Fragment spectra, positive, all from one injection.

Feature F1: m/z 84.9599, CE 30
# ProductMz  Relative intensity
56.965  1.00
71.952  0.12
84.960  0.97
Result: Reads as inorganic or metal-containing ion. This scan alone may not settle the call. Confidence 0.78. Retention time: 708 s.

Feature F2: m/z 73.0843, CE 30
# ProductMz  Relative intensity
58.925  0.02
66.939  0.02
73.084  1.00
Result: Ion formula C4H10N+; adduct and structure open. The selected precursor is its M+1 isotope peak. Retention time: 709 s.

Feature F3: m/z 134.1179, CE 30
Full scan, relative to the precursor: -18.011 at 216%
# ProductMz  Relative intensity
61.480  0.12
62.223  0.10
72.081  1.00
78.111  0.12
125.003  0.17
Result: Ion C6H16NO2+, likely [M+H]+ of C6H15NO2; structure open. Confidence 0.91. Retention time: 709 s.
Assigned peaks: 72.081 C4H10N+

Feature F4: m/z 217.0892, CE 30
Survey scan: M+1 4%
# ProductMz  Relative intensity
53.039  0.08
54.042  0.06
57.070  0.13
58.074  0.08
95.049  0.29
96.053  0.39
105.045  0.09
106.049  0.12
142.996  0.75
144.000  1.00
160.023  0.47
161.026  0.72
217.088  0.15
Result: Probably not a sample metabolite as such: magnesium adduct ion, MgC4H16N3O4Na+. Confidence 0.55. Retention time: 709 s.

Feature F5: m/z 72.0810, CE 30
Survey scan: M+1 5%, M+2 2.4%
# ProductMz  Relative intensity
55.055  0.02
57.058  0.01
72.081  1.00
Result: Ion formula C4H10N+; adduct and structure open. Confidence 1.00. Retention time: 709 s.
Assigned peaks: 72.081 C4H10N+ precursor | 55.055 C4H7+

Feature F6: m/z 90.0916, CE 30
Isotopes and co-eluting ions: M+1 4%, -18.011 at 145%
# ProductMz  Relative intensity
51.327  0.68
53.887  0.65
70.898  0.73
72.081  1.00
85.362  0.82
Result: Ion formula C4H12NO+; adduct and structure open. This scan alone may not settle the call. Much of the strong signal is not assigned to this ion. Retention time: 709 s.

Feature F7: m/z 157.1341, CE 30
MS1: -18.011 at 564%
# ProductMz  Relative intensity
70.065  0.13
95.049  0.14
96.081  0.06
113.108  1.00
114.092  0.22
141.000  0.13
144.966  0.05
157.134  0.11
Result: Ion C8H17N2O+, likely [M+H]+ of C8H16N2O; structure open. Confidence 0.86. Retention time: 710 s.
Assigned peaks: 157.134 C8H17N2O+ precursor | 114.092 C6H12NO+ | 113.108 C6H13N2+ | 96.081 C6H10N+ | 70.065 C4H8N+

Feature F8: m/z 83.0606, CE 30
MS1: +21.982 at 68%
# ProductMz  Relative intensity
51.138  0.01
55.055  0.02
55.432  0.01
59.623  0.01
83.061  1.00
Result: Ion formula C4H7N2+; adduct and structure open. This scan alone may not settle the call. Retention time: 711 s.

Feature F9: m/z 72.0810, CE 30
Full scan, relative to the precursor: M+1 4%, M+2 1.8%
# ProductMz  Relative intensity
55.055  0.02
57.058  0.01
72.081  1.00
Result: Ion C4H10N+, likely [M+H]+ of C4H9N; structure open. Confidence 0.92. Retention time: 712 s.
Structure candidates, most likely first: Pyrrolidine, C1CCNC1 as [M+H]+ (25%) | 1-amino-2-methylpropan-2-ol, CC(C)(O)CN as [M+H-H2O]+ (5%) | something else (70%)
Assigned peaks: 72.081 C4H10N+ precursor | 55.055 C4H7+

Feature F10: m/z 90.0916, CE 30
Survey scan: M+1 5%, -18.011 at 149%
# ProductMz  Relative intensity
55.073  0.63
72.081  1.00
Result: Ion C4H12NO+, likely [M+H]+ of C4H11NO; structure open. Confidence 0.84. Retention time: 712 s.
Structure candidates for C4H11NO [M+H]+, most likely first: Dimethylethanolamine, CN(C)CCO (10%) | 2-(ethylamino)ethanol, CCNCCO (4%) | something else (86%)
Assigned peaks: 72.081 C4H10N+

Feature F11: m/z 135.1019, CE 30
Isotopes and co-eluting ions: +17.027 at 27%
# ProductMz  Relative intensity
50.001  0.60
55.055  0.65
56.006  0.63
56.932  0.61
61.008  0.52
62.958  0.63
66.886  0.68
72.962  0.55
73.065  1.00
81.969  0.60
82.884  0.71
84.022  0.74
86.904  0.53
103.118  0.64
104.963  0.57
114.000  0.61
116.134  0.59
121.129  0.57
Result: Ion C6H15O3+, likely [M+H]+ of C6H14O3; structure open. Much of the strong signal is not assigned to this ion. Retention time: 714 s.

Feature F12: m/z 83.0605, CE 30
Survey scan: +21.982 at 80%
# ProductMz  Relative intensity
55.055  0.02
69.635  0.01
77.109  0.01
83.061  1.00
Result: Ion formula C4H7N2+; adduct and structure open. This scan alone may not settle the call. Retention time: 714 s.

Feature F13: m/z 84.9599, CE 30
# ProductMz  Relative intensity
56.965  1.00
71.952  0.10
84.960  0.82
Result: Reads as inorganic or metal-containing ion. This scan alone may not settle the call. Confidence 0.78. Retention time: 715 s.

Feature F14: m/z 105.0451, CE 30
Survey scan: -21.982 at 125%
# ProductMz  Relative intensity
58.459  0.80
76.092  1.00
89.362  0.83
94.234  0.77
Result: Tentative composition C6H5N2+. Possibly formed in the source. Much of the strong signal is not assigned to this ion. Retention time: 715 s.

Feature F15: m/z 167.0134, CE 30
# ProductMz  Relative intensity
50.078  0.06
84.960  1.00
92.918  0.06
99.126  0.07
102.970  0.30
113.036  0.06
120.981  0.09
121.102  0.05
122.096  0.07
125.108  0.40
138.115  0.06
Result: Reads as inorganic or metal-containing ion. Confidence 0.80. Retention time: 716 s.

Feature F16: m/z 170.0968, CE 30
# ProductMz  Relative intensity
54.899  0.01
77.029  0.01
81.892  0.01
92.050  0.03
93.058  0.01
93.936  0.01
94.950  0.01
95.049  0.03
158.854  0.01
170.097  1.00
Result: Tentative composition C12H12N+. Retention time: 716 s.

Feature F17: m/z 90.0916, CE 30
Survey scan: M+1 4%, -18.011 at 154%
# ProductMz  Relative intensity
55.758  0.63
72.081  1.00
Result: [M+H]+ of C4H11NO, probably Dimethylethanolamine, CN(C)CCO. This scan alone may not settle the call. Confidence 0.75. Retention time: 716 s.
Structure candidates for C4H11NO [M+H]+, most likely first: Dimethylethanolamine, CN(C)CCO (75%) | something else (25%)
Assigned peaks: 72.081 C4H10N+

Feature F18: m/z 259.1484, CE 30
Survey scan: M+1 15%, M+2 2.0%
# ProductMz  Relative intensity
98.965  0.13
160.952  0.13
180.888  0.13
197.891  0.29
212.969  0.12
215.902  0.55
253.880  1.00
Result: Reads as inorganic or metal-containing ion. This scan alone may not settle the call. Confidence 0.78. Retention time: 717 s.

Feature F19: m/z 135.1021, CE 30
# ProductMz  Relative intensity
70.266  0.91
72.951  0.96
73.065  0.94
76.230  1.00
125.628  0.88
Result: Ion formula C6H15O3+; adduct and structure open. This scan alone may not settle the call. Much of the strong signal is not assigned to this ion. Retention time: 717 s.

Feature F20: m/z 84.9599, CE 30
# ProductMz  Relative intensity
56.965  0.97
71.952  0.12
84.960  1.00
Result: Reads as inorganic or metal-containing ion. This scan alone may not settle the call. Confidence 0.78. Retention time: 718 s.

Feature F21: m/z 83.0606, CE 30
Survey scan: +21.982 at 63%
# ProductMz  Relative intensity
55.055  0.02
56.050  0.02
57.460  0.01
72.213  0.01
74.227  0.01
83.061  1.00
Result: Ion C4H7N2+, likely [M+H]+ of C4H6N2; structure open. Retention time: 719 s.

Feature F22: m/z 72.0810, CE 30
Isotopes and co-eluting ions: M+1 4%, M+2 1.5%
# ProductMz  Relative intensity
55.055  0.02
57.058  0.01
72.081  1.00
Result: Ion C4H10N+, likely [M+H]+ of C4H9N; structure open. Confidence 0.92. Retention time: 719 s.
Structure candidates, most likely first: Pyrrolidine, C1CCNC1 as [M+H]+ (25%) | 1-amino-2-methylpropan-2-ol, CC(C)(O)CN as [M+H-H2O]+ (5%) | something else (70%)
Assigned peaks: 72.081 C4H10N+ precursor | 55.055 C4H7+

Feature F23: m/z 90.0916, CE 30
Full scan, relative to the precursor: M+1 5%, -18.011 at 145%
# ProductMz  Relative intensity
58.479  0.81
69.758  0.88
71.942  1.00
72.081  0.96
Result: Ion C4H12NO+, likely [M+H]+ of C4H11NO; structure open. Much of the strong signal is not assigned to this ion. Retention time: 720 s.

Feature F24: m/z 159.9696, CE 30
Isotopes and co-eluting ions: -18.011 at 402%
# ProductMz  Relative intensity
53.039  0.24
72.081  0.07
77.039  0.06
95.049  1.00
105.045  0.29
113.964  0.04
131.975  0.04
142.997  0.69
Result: No annotation. Retention time: 721 s.

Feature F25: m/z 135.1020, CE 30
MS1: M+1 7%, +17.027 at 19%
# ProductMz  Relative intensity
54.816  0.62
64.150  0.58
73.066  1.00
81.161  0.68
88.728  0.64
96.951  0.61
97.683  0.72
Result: Ion formula C6H15O3+; adduct and structure open. This scan alone may not settle the call. Much of the strong signal is not assigned to this ion. Retention time: 721 s.

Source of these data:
Acquired on: Thermo Q Exactive Plus Orbitrap
Run details: run type: pooled QC; method: HILIC, positive mode; material: Jejunum
Study: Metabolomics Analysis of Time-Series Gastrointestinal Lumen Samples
